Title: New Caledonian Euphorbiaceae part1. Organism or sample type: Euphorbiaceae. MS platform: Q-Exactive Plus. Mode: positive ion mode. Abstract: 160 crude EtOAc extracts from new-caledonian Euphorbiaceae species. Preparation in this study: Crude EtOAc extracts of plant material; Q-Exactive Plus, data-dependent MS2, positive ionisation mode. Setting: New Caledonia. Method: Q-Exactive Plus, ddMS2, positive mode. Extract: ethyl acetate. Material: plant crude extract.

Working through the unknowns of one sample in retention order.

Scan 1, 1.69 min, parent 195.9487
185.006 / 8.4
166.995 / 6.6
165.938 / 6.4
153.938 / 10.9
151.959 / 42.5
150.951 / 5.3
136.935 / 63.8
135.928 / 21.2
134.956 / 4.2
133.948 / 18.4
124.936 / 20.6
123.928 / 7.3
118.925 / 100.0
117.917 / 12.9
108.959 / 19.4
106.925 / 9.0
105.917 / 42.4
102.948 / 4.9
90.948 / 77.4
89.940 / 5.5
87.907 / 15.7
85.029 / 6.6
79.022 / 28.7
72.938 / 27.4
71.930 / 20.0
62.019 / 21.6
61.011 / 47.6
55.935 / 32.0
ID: Likely inorganic or metal-containing ion. (p = 0.80)

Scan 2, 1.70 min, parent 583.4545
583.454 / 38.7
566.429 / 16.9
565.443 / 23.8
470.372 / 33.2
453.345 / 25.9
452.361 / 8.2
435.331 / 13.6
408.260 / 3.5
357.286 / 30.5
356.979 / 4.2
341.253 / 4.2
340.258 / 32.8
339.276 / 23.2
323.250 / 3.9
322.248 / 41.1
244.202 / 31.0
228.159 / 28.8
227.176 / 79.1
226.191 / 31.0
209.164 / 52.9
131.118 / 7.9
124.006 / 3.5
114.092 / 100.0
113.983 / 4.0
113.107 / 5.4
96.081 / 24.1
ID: Low-mass fragments fit 131.118 C6H15N2O+, 114.092 C6H12NO+, 113.107 C6H13N2+, 96.081 C6H10N+. No confident formula. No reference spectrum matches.

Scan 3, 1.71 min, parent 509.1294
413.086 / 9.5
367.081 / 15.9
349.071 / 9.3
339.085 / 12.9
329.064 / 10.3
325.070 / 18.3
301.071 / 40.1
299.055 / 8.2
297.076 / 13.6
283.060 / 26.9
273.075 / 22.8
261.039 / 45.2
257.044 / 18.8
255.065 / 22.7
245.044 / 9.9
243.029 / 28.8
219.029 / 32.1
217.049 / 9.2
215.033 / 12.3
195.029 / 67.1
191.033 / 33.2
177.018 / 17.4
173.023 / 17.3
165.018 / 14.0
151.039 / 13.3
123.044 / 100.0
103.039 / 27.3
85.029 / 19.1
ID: Low-mass fragments fit 123.044 C7H7O2+, 103.039 C4H7O3+, 85.029 C4H5O2+. No confident formula. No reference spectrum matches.

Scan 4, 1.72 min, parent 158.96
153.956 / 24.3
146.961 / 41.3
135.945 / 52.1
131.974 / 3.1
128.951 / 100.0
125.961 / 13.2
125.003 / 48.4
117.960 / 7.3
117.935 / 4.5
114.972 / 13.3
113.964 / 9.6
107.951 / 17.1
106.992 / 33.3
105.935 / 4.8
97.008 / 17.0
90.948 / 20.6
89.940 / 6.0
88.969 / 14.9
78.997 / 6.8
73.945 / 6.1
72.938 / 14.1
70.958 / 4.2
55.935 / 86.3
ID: Likely inorganic or metal-containing ion. (p = 0.80)

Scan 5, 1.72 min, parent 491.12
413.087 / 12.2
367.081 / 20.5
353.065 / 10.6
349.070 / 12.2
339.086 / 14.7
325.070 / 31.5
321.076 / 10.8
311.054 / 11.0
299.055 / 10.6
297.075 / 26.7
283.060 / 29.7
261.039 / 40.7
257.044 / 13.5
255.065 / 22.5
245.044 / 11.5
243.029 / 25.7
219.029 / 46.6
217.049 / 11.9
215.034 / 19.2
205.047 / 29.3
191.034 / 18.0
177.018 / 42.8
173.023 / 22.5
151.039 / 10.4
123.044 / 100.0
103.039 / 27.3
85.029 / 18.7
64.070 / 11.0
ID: Low-mass fragments fit 123.044 C7H7O2+, 103.039 C4H7O3+, 85.029 C4H5O2+. No confident formula. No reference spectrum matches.

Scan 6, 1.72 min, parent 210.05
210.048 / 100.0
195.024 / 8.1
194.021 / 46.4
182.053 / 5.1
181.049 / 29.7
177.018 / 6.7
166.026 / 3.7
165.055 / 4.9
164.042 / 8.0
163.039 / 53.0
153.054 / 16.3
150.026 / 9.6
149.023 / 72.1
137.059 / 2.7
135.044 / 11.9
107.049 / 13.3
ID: No confident formula. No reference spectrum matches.

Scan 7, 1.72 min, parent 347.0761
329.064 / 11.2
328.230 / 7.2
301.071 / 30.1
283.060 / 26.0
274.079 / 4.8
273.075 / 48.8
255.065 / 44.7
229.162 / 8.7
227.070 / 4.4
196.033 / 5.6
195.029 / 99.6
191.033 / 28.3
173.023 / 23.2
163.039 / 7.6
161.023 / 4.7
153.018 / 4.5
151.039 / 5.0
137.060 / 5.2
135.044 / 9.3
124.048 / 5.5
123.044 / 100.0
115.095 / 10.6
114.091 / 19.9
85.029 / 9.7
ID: Low-mass fragments fit 123.044 C7H7O2+, 114.091 C6H12NO+, 85.029 C4H5O2+. No confident formula. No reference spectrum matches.

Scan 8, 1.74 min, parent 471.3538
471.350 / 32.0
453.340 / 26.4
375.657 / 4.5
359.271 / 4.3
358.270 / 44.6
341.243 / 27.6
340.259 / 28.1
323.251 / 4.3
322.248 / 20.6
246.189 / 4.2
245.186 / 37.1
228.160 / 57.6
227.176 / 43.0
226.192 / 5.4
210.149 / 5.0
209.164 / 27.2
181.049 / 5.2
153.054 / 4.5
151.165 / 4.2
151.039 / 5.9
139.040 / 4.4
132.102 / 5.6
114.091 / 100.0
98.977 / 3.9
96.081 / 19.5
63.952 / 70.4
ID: Low-mass fragments fit 114.091 C6H12NO+, 96.081 C6H10N+. No confident formula. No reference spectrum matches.
